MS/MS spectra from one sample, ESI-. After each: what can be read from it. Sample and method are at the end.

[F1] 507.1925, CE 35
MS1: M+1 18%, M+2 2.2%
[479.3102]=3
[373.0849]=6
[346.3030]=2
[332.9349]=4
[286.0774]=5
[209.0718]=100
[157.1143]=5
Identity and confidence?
Tentative formulas, best first: C26H30F3N2O3S- 0.54. Top candidate: [M-H]- of C26H31F3N2O3S. Under C26H30F3N2O3S-: assigned ions: 373.0849 C16H16F3N2O3S-, 209.0718 C13H9N2O-, 157.1143 C8H14FN2-. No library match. Elutes at 14.0 min.

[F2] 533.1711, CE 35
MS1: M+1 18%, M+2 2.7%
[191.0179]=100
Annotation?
Ion formula probably C19H33O17-. A better scan would help confirm this. Elutes at 13.8 min.

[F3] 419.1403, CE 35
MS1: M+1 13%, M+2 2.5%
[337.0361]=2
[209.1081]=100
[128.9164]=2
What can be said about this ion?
Ion formula probably C14H27O14-. This ion alone may not settle the call. Some main peaks are unassigned, so the spectrum may be mixed. Elutes at 14.0 min.

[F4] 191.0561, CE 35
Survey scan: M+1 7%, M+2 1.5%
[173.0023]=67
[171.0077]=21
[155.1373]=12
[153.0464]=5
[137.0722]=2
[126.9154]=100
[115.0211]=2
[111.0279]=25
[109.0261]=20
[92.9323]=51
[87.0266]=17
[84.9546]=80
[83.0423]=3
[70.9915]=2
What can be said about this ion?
Ion formula probably C7H11O6-. Some main peaks are unassigned, so the spectrum may be mixed. Elutes at 13.5 min.

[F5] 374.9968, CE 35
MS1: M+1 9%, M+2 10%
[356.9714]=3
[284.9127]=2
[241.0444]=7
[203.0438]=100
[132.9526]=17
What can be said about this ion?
Likely inorganic or metal-containing ion. A better scan would help confirm this. Elutes at 14.5 min.

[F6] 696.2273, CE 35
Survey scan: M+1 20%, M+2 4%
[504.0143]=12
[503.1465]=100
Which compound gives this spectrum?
Ion formula probably C25H43O22-. What was isolated is the M+1 isotope of that ion. Elutes at 13.5 min.

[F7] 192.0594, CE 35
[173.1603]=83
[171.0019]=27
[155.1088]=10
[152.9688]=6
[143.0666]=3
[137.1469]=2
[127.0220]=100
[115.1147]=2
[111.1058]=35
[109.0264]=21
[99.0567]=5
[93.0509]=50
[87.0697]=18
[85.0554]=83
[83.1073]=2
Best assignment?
The ion is C7H11O6-. What was isolated is the M+1 isotope of that ion. The spectrum may be mixed. Elutes at 13.6 min.

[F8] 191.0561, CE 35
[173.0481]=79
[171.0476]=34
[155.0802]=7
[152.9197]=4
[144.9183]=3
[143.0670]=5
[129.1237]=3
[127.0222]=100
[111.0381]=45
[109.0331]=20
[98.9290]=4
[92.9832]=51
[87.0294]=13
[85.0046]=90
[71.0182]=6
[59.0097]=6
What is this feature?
C7H11O6-; most likely C7H12O6 as [M-H]-. No structure assigned. Some main peaks are unassigned, so the spectrum may be mixed. The spectrum may be mixed. Elutes at 13.9 min.

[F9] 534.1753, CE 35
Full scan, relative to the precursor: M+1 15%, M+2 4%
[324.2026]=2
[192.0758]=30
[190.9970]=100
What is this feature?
Ion formula probably C19H33O17-. What was isolated is the M+1 isotope of that ion. Elutes at 13.9 min.

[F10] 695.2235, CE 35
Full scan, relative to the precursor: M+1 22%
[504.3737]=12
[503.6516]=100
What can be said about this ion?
Ion formula probably C25H43O22-. A better scan would help confirm this. Some main peaks are unassigned, so the spectrum may be mixed. Elutes at 13.5 min.

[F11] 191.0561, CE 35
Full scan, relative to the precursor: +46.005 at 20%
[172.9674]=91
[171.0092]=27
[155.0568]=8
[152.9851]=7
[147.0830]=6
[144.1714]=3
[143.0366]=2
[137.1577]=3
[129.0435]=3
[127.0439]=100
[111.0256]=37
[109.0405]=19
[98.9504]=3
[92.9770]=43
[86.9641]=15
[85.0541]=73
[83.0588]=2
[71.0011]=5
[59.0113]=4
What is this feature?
Ion formula probably C7H11O6-. Some main peaks are unassigned, so the spectrum may be mixed. Elutes at 14.3 min.

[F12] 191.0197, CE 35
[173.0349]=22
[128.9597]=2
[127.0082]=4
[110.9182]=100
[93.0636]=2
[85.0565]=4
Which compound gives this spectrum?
The ion is C6H7O7-. A better scan would help confirm this. Some main peaks are unassigned, so the spectrum may be mixed. The spectrum may be mixed. Elutes at 15.2 min.

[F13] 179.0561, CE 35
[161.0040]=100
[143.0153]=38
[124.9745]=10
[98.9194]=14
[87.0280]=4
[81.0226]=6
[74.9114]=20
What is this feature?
Ion formula probably C6H11O6-. Some main peaks are unassigned, so the spectrum may be mixed. Elutes at 13.8 min.

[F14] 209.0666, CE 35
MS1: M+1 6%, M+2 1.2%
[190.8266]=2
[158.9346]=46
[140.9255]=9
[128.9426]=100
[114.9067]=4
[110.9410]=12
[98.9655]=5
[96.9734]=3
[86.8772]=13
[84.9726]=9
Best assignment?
The ion is C7H13O7-. A better scan would help confirm this. Some main peaks are unassigned, so the spectrum may be mixed. Elutes at 13.9 min.

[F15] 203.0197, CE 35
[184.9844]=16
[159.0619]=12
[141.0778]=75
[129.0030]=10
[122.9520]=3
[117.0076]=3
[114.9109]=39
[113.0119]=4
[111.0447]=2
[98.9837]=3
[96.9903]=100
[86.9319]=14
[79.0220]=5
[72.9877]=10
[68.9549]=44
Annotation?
The ion is C7H7O7-. A better scan would help confirm this. Some main peaks are unassigned, so the spectrum may be mixed. The spectrum may be mixed. Elutes at 14.3 min.

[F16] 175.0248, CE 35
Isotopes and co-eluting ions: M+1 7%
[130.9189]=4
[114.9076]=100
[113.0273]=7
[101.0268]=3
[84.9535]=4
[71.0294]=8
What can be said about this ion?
Ion formula probably C6H7O6-. A better scan would help confirm this. Some main peaks are unassigned, so the spectrum may be mixed. Elutes at 14.0 min.

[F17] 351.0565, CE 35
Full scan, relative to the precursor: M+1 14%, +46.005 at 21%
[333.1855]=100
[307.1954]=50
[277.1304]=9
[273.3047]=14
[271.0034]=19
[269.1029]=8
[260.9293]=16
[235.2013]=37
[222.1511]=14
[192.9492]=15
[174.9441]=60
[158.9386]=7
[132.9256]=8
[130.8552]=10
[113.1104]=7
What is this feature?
The ion is C12H15O12-. This ion alone may not settle the call. Some main peaks are unassigned, so the spectrum may be mixed. Elutes at 14.1 min.

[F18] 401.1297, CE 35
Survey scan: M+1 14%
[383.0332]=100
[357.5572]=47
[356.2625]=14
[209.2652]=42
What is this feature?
Ion formula probably C14H25O13-. A better scan would help confirm this. Some main peaks are unassigned, so the spectrum may be mixed. Elutes at 13.9 min.

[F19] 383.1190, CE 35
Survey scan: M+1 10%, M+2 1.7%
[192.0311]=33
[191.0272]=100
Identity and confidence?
Ion formula probably C14H23O12-. A better scan would help confirm this. Some main peaks are unassigned, so the spectrum may be mixed. Elutes at 13.5 min.

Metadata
Listed for the study as a whole: Petroselinum crispum, blank sample
MS platform: LTQ-FT (Thermo Fisher Scientific)
Sample metadata: tissue: shoot; treatment: greenhouse grown, 34S labeled; organism: Petroselinum crispum; cultivar: Paramount
Title: LC-MS analysis of parsley
